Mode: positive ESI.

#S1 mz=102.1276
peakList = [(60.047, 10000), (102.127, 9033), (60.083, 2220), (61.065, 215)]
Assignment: Best ion formula, uncertain: C6H16N+. RT 1.3 min.

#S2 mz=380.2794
peakList = [(102.128, 10000, "C6H16N+"), (251.050, 2212), (279.090, 703), (149.025, 624), (338.968, 554), (363.219, 458), (362.175, 343), (256.967, 289), (251.092, 286), (279.158, 201)]
Assignment: Best ion formula, uncertain: C22H38NO4+. A better scan would help confirm this. Estimated probability 0.78. RT 1.1 min.

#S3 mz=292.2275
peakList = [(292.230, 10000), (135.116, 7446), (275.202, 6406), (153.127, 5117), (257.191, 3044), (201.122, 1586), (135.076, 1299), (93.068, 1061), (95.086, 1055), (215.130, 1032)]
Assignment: Neutral losses: H2O + NH3 to 257.191. Ranked ion formulas (unconfirmed): C18H30NO2+ 0.91. Top candidate: [M+H]+ of C18H29NO2. Assuming C18H30NO2+: peaks explained: 275.202 C18H27O2+, 257.191 C18H25O+, 153.127 C10H17O+, 135.116 C10H15+, 95.086 C7H11+. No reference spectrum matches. RT 1.3 min.

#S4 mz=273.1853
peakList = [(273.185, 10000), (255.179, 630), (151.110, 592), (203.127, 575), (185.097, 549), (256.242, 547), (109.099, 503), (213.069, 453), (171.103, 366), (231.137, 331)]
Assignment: Best ion formula, uncertain: C18H25O2+. RT 1.1 min.

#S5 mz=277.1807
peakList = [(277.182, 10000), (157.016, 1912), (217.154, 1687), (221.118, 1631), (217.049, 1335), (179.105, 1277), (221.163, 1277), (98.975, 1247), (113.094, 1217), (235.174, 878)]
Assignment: Neutral losses: C4H8 to 221.118. Formula: undetermined. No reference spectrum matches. RT 1.0 min.

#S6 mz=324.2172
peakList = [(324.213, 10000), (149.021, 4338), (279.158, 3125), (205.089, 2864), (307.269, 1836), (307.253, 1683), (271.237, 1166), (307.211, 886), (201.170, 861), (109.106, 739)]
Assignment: Neutral losses: C2H7N to 279.158. Formula: undetermined. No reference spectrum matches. RT 1.3 min.

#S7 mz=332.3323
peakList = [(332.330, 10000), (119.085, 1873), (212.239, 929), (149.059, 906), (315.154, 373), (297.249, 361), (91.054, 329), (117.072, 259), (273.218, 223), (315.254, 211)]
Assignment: Tentatively dodecyl-[(4-ethylphenyl)methyl]-dimethylazanium, CCCCCCCCCCCC[N+](C)(C)Cc1ccc(CC)cc1 or a related isomer (C23H42N, [M]+). RT 1.1 min.

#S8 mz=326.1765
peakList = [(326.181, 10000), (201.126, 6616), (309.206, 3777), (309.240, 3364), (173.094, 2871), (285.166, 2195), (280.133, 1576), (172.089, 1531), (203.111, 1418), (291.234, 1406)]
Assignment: Neutral losses: C2H6O to 280.133. Formula: undetermined. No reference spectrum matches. RT 1.0 min.

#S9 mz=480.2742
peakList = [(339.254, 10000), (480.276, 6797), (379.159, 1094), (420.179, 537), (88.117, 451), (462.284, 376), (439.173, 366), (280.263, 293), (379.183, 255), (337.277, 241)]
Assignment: Neutral losses: C2H8NO4P to 339.254. Ranked ion formulas (unconfirmed): C29H38NO5+ 0.32. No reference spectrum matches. RT 1.3 min.

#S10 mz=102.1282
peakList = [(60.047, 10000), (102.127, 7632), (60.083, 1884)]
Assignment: Best ion formula, uncertain: C6H16N+. RT 1.0 min.

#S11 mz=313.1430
peakList = [(313.144, 10000, "precursor"), (149.022, 6221, "C8H5O3+ loss of C11H16O"), (91.055, 5195, "C7H7+"), (149.060, 4099, "C9H9O2+ loss of C10H12O2"), (205.084, 2474), (121.028, 1700, "C7H5O2+ loss of C12H16O2"), (191.072, 378), (295.204, 329), (295.272, 329), (255.247, 255)]
Assignment: Tentatively Benzyl butyl phthalate, CCCCOC(=O)c1ccccc1C(=O)OCc1ccccc1 or a related isomer (C19H20O4, [M+H]+). Likely class: Benzene and substituted derivatives. Estimated probability 0.69. RT 1.4 min.
Chance of each structure for C19H20O4 [M+H]+: Benzyl butyl phthalate, CCCCOC(=O)c1ccccc1C(=O)OCc1ccccc1 (69%); something else (31%)

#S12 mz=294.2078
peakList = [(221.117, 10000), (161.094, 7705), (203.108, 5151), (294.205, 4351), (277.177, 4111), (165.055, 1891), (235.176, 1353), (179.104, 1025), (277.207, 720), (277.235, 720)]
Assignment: Best ion formula, uncertain: C17H28NO3+. Another ion of the same compound would help confirm this. RT 1.0 min.

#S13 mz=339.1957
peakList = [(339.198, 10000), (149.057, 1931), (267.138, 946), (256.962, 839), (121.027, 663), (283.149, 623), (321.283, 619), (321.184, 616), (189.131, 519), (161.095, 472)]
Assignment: Neutral losses: H2O to 321.184. Formula: undetermined. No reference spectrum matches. RT 1.3 min.

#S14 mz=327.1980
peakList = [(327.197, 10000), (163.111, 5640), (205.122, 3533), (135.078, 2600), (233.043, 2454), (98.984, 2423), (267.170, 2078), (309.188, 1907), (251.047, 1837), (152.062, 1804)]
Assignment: Best ion formula, uncertain: C21H27O3+. A better scan would help confirm this. RT 1.3 min.

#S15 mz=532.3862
peakList = [(532.383, 10000, "precursor"), (515.355, 3508, "C28H51O8+ loss of NH3"), (403.247, 658), (277.213, 545), (165.088, 407), (177.108, 381), (233.192, 363), (403.229, 304), (89.060, 266), (121.065, 218, "C8H9O+")]
Assignment: Tentatively CC(C)(C)CC(C)(C)c1ccc(OCCOCCOCCOCCOCCOCCOCCO)cc1 (C28H50O8, [M+NH4]+). Likely class: Benzene and substituted derivatives. A better scan would help confirm this. Estimated probability 0.65. RT 1.1 min.
Chance of each structure for C28H50O8 [M+NH4]+: CC(C)(C)CC(C)(C)c1ccc(OCCOCCOCCOCCOCCOCCOCCO)cc1 (65%); something else (35%)

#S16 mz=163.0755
peakList = [(163.074, 10000, "precursor"), (105.034, 8135, "C7H5O+ loss of C3H6O"), (77.040, 4131), (107.047, 1545), (51.024, 736), (135.078, 602), (102.965, 460), (89.062, 305), (95.060, 252), (105.059, 199)]
Assignment: The ion is C10H11O2+. A better scan would help confirm this. Estimated probability 0.95. RT 1.0 min.
Chance of each structure for C10H10O2 [M+H]+: Allyl benzoate, C=CCOC(=O)c1ccccc1 (36%); 1-phenylbutane-1,2-dione, CCC(=O)C(=O)c1ccccc1 (10%); something else (54%)

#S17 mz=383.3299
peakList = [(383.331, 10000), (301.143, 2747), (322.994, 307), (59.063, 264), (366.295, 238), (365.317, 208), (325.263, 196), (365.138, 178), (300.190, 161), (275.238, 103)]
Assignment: Best ion formula, uncertain: C27H43O+. This spectrum alone may not be enough to confirm it. RT 1.0 min.

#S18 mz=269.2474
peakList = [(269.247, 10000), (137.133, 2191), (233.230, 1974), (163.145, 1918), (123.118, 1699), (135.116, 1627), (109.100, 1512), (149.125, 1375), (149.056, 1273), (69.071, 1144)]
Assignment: The ion is C17H33O2+. RT 1.0 min.

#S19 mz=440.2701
peakList = [(440.269, 10000, "precursor"), (180.979, 6987), (423.240, 6265, "C20H39O7S+ loss of NH3"), (198.990, 5557, "C4H7O7S+"), (311.116, 3416, "C12H23O7S+ loss of C8H19N"), (71.086, 1129, "C5H11+"), (113.135, 1017), (300.777, 800), (99.006, 789), (57.071, 640, "C4H9+")]
Assignment: The ion is C20H42NO7S+. Likely class: Fatty Acyls. Estimated probability 1.00. RT 1.0 min.

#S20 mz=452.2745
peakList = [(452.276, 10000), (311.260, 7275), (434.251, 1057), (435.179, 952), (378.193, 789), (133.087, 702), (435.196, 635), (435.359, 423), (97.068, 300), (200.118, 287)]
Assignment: Best ion formula, uncertain: C21H43NO7P+. A better scan would help confirm this. RT 1.1 min.

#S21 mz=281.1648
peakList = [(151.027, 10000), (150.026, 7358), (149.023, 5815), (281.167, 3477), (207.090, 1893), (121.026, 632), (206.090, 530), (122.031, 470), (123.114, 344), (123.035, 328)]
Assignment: Best ion formula, uncertain: C16H23O4+. The selected precursor is its M+2 isotope peak. RT 1.4 min.

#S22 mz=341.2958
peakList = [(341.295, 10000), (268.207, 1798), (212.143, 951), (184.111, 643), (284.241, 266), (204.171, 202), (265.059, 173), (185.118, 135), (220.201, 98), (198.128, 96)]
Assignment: Ranked ion formulas (unconfirmed): C23H37N2+ 0.58. Assuming C23H37N2+: main product ions: 268.207 C19H26N+, 212.143 C15H18N+, 198.128 C14H16N+, 184.111 C13H14N+. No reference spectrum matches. RT 1.1 min.

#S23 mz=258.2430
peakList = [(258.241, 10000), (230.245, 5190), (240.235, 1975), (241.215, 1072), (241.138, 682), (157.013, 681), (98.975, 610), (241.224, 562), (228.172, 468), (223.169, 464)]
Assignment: The ion is C15H32NO2+. A better scan would help confirm this. RT 1.3 min.

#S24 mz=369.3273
peakList = [(369.326, 10000, "precursor"), (284.237, 3257, "C20H30N+ loss of C5H11N"), (312.269, 2883, "C22H34N+ loss of C3H7N"), (255.210, 1307, "C19H27+ loss of C6H14N2"), (171.116, 1098, "C13H15+ loss of C12H26N2"), (183.116, 244, "C14H15+ loss of C11H26N2"), (247.130, 120), (254.195, 101), (197.138, 94), (239.178, 94)]
Assignment: C25H41N2+; most likely C25H40N2 as [M+H]+. No structure assigned. Estimated probability 0.89. RT 1.3 min.

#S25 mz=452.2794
peakList = [(452.280, 10000, "precursor"), (311.258, 4414, "C19H35O3+ loss of C2H8NO4P"), (434.267, 1578, "C21H41NO6P+ loss of H2O"), (391.216, 599), (417.335, 570), (435.374, 549), (435.294, 399), (280.265, 320, "C18H34NO+ loss of C3H9O6P"), (417.246, 244), (366.185, 229)]
Assignment: Likely the lipid LPE 16:1 (C21H42NO7P, [M+H]+). A better scan would help confirm this. Estimated probability 0.88. RT 1.3 min.

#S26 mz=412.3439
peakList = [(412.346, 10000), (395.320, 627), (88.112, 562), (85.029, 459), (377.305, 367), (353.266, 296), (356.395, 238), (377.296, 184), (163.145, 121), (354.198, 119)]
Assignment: Neutral losses: H2O + NH3 to 377.305. Low-mass fragments fit 88.112 C5H14N+, 85.029 C4H5O2+. Formula: undetermined. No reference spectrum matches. RT 1.4 min.

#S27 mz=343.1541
peakList = [(163.074, 10000, "C10H11O2+ loss of C10H12O3"), (302.145, 3157), (105.033, 2317, "C7H5O+"), (326.174, 2126), (343.154, 1521, "precursor"), (326.270, 1104), (201.129, 828), (301.130, 605), (308.284, 590), (213.151, 465)]
Assignment: Likely Di(propylene glycol) dibenzoate, CC(COCC(C)OC(=O)c1ccccc1)OC(=O)c1ccccc1 or a close isomer (C20H22O5, [M+H]+). A better scan would help confirm this. Estimated probability 0.71. RT 1.0 min.
Chance of each structure for C20H22O5 [M+H]+: Di(propylene glycol) dibenzoate, CC(COCC(C)OC(=O)c1ccccc1)OC(=O)c1ccccc1 (42%); 2-(2-benzoyloxypropoxy)propyl benzoate, CC(COC(=O)c1ccccc1)OCC(C)OC(=O)c1ccccc1 (6%); 3-(3-benzoyloxypropoxy)propyl benzoate, O=C(OCCCOCCCOC(=O)c1ccccc1)c1ccccc1 (5%); something else (47%)

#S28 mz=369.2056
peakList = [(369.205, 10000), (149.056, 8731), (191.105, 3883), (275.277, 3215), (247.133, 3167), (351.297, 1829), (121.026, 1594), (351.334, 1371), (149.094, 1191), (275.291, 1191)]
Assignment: The ion is C23H29O4+. A better scan would help confirm this. RT 1.0 min.

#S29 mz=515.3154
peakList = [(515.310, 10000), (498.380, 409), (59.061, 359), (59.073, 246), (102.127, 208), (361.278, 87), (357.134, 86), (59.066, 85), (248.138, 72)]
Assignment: Low-mass fragments fit 102.127 C6H16N+, 59.061 C2H7N2+. Formula: undetermined. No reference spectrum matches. RT 1.0 min.

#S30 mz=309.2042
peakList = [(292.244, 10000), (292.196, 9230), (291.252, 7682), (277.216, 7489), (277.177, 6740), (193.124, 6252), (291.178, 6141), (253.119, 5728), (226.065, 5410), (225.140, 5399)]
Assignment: Best ion formula, uncertain: C16H30NaO4+. RT 1.4 min.

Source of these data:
Organism or sample type: Mus musculus
Time: 24 weeks of age
Material: sciatic nerve
Strain: C57BL/6
Treatment: high-fat diet, diet reversed to control
Data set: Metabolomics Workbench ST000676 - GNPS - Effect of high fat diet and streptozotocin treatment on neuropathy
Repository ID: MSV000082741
